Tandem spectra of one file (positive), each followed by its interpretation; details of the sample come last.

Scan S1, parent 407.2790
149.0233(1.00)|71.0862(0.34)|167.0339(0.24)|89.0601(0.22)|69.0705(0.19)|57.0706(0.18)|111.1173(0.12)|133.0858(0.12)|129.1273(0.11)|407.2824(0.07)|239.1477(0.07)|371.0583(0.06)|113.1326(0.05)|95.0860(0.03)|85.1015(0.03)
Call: Likely formula C24H38O5 ([M+H]+, ion C24H39O5+). RT 17.9 min.
Possible structures for C24H38O5 [M+H]+ (probability): CCCCC(CC)COC(=O)c1ccccc1C(=O)OCC(CC)CC(O)CC 5%; CCCCCCCCOC(=O)c1ccccc1C(=O)OCCCCCCCCO (in silico) 5%; something else 90%
Assigned peaks: 57.0706: C4H9+; 69.0705: C5H9+; 71.0862: C5H11+; 111.1173: C8H15+; 113.1326: C8H17+; 129.1273: C8H17O+; 149.0233: C8H5O3+; 167.0339: C8H7O4+; 407.2824: C24H39O5+ precursor

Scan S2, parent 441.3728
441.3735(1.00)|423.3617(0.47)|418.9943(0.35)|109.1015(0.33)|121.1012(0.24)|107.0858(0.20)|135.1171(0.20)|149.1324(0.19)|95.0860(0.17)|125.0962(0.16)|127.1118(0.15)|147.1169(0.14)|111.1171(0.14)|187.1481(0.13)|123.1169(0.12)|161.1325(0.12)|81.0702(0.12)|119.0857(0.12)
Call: Likely formula C30H48O2 ([M+H]+, ion C30H49O2+). Class: Prenol lipids. RT 18.0 min.
Possible structures (probability): Soyaspongenol C, CC1(C)C=CC2(C)CCC3(C)C(=CCC4C5(C)CCC(O)C(C)(CO)C5CCC43C)C2C1 as [M+H]+ 14%; soyasapogenol B, CC1(C)CC(O)C2(C)CCC3(C)C(=CCC4C5(C)CCC(O)C(C)(CO)C5CCC43C)C2C1 as [M+H-H2O]+ 8%; CC1C(=O)CCC2C1(C)CCC1C2(C)CCC2(C)C3CC(C)(CO)CCC3(CO)CCC12C as [M+H-H2O]+ 3%; something else 75%
Assigned peaks: 81.0702: C6H9+; 95.0860: C7H11+; 107.0858: C8H11+; 109.1015: C8H13+; 111.1171: C8H15+; 119.0857: C9H11+; 121.1012: C9H13+; 123.1169: C9H15+; 125.0962: C8H13O+; 127.1118: C8H15O+; 135.1171: C10H15+; 147.1169: C11H15+; 149.1324: C11H17+; 161.1325: C12H17+; 187.1481: C14H19+; 423.3617: C30H47O+; 441.3735: C30H49O2+ precursor

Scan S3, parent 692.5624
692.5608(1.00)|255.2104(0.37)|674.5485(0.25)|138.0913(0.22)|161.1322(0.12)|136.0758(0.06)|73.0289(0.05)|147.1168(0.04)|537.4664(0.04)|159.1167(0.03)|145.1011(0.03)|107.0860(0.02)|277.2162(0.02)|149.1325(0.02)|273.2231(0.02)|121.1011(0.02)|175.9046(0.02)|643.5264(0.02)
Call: Small ions: 161.1322 C12H17+, 159.1167 C12H15+, 147.1168 C11H15+, 145.1011 C11H13+, 138.0913 C8H12NO+, 136.0758 C8H10NO+, 107.0860 C8H11+. Possible markers: 136.0758 (tyrosine immonium). RT 18.0 min.

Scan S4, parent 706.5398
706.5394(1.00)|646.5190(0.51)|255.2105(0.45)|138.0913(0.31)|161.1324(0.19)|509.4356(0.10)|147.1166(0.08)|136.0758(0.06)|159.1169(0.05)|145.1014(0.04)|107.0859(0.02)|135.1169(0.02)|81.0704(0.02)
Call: Candidate ion formulas, none certain: C45H72NO5+ (score 0.54, explains 87%); C38H77NO8P+ (score 0.25, explains 87%). Under C45H72NO5+: assigned ions: 646.5190 C43H68NO3+, 509.4356 C35H57O2+, 255.2105 C19H27+, 161.1324 C12H17+, 159.1169 C12H15+, 147.1166 C11H15+, 145.1014 C11H13+, 135.1169 C10H15+, 107.0859 C8H11+. Neutral losses: C2H4O2 to 646.5190. RT 18.2 min.

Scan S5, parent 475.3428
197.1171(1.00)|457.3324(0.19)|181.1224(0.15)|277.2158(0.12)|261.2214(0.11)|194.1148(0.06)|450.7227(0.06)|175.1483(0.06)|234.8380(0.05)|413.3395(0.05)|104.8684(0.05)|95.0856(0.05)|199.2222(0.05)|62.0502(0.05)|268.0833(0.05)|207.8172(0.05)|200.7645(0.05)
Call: Candidate ion formulas, none certain: C29H47O5+ (score 0.82, explains 61%). Under C29H47O5+: fragments: 457.3324 C29H45O4+, 277.2158 C18H29O2+, 261.2214 C18H29O+, 197.1171 C11H17O3+, 181.1224 C11H17O2+, 175.1483 C13H19+, 95.0856 C7H11+. Neutral losses: H2O to 457.3324. RT 18.2 min.

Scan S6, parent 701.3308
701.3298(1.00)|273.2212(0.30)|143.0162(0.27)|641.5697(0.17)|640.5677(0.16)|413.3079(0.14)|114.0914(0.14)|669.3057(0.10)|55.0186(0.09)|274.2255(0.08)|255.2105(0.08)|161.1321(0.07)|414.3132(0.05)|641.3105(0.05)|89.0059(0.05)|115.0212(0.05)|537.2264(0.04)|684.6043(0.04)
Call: Likely formula C40H46N4O6 ([M+Na]+, ion C40H46N4NaO6+). Class: Tetrapyrroles and derivatives. This ion alone may not settle the call. RT 18.4 min.
Assigned peaks: 55.0186: C3H3O+; 114.0914: C6H12NO+; 161.1321: C12H17+; 255.2105: C19H27+; 273.2212: C19H29O+; 413.3079: C30H39N+•; 641.3105: C38H42N4NaO4+; 669.3057: C39H42N4NaO5+; 701.3298: C40H46N4NaO6+ precursor

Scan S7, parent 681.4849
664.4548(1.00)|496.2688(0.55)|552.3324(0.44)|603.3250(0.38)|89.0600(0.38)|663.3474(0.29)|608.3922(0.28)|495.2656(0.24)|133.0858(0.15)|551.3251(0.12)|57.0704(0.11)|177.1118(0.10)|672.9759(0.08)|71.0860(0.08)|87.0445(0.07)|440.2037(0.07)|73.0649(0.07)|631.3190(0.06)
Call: Small ions: 133.0858 C6H13O3+, 89.0600 C4H9O2+, 87.0445 C4H7O2+, 73.0649 C4H9O+. Possible markers: 133.0858 (polyethylene glycol unit), 89.0600 (polyethylene glycol unit). RT 18.5 min.

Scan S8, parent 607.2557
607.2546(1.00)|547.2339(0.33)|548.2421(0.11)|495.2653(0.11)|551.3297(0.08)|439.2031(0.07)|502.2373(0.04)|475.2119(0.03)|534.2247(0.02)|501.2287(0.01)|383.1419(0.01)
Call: Likely formula C35H34N4O6 ([M+H]+, ion C35H35N4O6+). Class: Tetrapyrroles and derivatives. RT 18.7 min.
Possible structures for C35H34N4O6 [M+H]+ (probability): C=Cc1c(C)c2cc3nc(cc4[nH]c(cc5nc(cc1[nH]2)C(C)=C5CCC(=O)O)c(C)c4C=CC(=O)O)C(CCC(=O)O)=C3C 30%; something else 70%
Assigned peaks: 439.2031: C28H27N2O3+; 495.2653: C32H35N2O3+; 502.2373: C34H32NO3+; 547.2339: C33H31N4O4+; 607.2546: C35H35N4O6+ precursor

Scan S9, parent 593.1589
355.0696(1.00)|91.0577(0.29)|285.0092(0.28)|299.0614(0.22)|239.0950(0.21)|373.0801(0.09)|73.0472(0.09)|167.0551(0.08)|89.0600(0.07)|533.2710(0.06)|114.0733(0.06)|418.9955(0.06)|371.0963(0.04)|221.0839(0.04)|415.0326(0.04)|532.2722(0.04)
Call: Likely siloxane background ion. RT 18.8 min.

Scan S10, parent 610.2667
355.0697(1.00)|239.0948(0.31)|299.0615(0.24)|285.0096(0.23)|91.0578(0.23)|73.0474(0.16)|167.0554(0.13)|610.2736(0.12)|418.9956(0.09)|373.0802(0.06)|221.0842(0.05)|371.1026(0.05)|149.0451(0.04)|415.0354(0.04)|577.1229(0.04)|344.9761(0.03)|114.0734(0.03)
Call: Likely siloxane background ion. RT 19.0 min.

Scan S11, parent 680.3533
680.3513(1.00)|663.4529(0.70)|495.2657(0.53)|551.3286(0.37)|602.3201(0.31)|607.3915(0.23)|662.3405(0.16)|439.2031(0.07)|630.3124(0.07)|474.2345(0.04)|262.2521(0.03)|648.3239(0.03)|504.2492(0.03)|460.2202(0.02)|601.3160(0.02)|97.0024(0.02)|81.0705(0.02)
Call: Best ion formula, uncertain: C40H47N4O6+. The selected precursor is its M+1 isotope peak. RT 19.0 min.

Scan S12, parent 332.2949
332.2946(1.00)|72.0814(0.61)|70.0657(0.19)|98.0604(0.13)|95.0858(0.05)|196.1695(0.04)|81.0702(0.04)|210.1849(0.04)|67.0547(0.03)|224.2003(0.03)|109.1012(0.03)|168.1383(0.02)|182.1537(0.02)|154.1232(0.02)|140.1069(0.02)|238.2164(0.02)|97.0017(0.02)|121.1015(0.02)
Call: Tentatively the lipid FA 18:3 amide of pyrrolidine (C22H37NO, [M+H]+). RT 19.1 min.
Assigned peaks: 67.0547: C5H7+; 70.0657: C4H8N+; 72.0814: C4H10N+; 81.0702: C6H9+; 95.0858: C7H11+; 98.0604: C5H8NO+; 109.1012: C8H13+; 196.1695: C12H22NO+; 210.1849: C13H24NO+; 224.2003: C14H26NO+; 332.2946: C22H38NO+ precursor

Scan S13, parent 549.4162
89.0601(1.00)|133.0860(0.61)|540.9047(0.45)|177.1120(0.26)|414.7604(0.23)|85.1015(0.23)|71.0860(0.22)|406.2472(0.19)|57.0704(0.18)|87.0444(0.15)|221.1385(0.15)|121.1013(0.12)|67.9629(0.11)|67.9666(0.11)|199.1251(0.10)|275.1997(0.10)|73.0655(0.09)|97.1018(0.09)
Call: Small ions: 133.0860 C6H13O3+, 121.1013 C9H13+, 89.0601 C4H9O2+, 87.0444 C4H7O2+, 85.1015 C6H13+, 71.0860 C5H11+. Possible markers: 133.0860 (polyethylene glycol unit), 89.0601 (polyethylene glycol unit). RT 19.2 min.

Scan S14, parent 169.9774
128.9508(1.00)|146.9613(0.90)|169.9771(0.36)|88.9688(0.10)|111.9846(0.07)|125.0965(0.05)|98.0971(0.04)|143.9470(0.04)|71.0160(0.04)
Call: Likely inorganic or metal-containing ion. RT 19.2 min.

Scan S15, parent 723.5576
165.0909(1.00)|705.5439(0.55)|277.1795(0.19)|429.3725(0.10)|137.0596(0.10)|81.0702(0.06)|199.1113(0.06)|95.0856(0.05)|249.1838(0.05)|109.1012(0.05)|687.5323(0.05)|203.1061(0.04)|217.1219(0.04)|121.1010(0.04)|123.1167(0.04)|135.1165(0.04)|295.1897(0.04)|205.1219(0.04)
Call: Candidate ion formulas, none certain: C46H75O6+ (score 0.65, explains 89%). If right, neutral C46H74O6, [M+H]+. Under C46H75O6+: main product ions: 705.5439 C46H73O5+, 429.3725 C29H49O2+, 277.1795 C17H25O3+, 217.1219 C14H17O2+, 203.1061 C13H15O2+, 199.1113 C14H15O+, 165.0909 C10H13O2+, 137.0596 C8H9O2+, 121.1010 C9H13+, 109.1012 C8H13+, 95.0856 C7H11+, 81.0702 C6H9+. RT 19.4 min.

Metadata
Source: Solanum pseudoquina
Mass spectrometer: Q Exactive Plus
Preparation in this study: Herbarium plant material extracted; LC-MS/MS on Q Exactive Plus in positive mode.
This injection: material: herbarium plant specimen; method: positive mode, Q Exactive Plus
Data set: RFA Herbarium Solanum samples 2018
